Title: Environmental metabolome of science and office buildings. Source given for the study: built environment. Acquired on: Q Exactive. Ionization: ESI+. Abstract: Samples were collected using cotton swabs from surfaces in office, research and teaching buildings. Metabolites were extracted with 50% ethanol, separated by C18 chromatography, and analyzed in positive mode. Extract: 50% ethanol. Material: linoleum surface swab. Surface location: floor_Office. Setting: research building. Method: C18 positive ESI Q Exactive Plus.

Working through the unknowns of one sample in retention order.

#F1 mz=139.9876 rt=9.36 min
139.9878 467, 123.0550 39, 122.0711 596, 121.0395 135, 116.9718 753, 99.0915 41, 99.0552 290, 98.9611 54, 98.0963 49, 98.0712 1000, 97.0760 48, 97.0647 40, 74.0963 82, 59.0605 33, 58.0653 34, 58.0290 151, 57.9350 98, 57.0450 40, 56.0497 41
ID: Formula: undetermined. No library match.

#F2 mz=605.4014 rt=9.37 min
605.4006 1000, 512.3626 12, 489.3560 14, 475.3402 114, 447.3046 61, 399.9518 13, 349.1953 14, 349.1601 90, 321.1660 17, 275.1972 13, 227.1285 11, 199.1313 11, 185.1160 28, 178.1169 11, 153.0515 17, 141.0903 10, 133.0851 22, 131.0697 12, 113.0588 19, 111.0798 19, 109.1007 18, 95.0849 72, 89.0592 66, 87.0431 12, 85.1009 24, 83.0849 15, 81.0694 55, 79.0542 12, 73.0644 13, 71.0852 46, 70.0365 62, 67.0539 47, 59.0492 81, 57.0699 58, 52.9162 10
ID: Ion formula probably C33H58NaO8+.
Assigned peaks: 57.0699 = C4H9+ | 59.0492 = C3H7O+ | 67.0539 = C5H7+ | 71.0852 = C5H11+ | 73.0644 = C4H9O+ | 79.0542 = C6H7+ | 81.0694 = C6H9+ | 83.0849 = C6H11+ | 85.1009 = C6H13+ | 87.0431 = C4H7O2+ | 95.0849 = C7H11+ | 109.1007 = C8H13+ | 111.0798 = C7H11O+ | 113.0588 = C6H9O2+ | 131.0697 = C6H11O3+ | 141.0903 = C8H13O2+ | 153.0515 = C6H10NaO3+ | 185.1160 = C10H17O3+ | 275.1972 = C16H28NaO2+ | 321.1660 = C16H26NaO5+ | 605.4006 = C33H58NaO8+ precursor

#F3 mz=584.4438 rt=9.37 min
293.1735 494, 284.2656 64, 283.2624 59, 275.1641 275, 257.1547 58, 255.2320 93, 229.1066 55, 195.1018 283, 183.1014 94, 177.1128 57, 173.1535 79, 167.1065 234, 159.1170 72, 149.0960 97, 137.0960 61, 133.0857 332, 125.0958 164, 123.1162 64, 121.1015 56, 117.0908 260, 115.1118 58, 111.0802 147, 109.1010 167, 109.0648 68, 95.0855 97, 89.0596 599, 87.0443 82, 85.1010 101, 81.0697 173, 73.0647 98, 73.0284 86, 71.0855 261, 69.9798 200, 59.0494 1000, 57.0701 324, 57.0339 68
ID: Low-mass fragments fit 173.1535 C10H21O2+, 159.1170 C12H15+, 149.0960 C10H13O+, 137.0960 C9H13O+, 133.0857 C6H13O3+, 125.0958 C8H13O+, 123.1162 C9H15+, 121.1015 C9H13+, 117.0908 C6H13O2+, 115.1118 C7H15O+, 111.0802 C7H11O+, 109.1010 C8H13+, 109.0648 C7H9O+, 95.0855 C7H11+, 89.0596 C4H9O2+, 87.0443 C4H7O2+, 85.1010 C6H13+, 81.0697 C6H9+, 73.0647 C4H9O+, 73.0284 C3H5O2+, 71.0855 C5H11+, 59.0494 C3H7O+, 57.0701 C4H9+, 57.0339 C3H5O+. Commonly read as 133.0857 (polyethylene glycol unit), 89.0596 (polyethylene glycol unit), though other structures fit. Formula: undetermined. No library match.
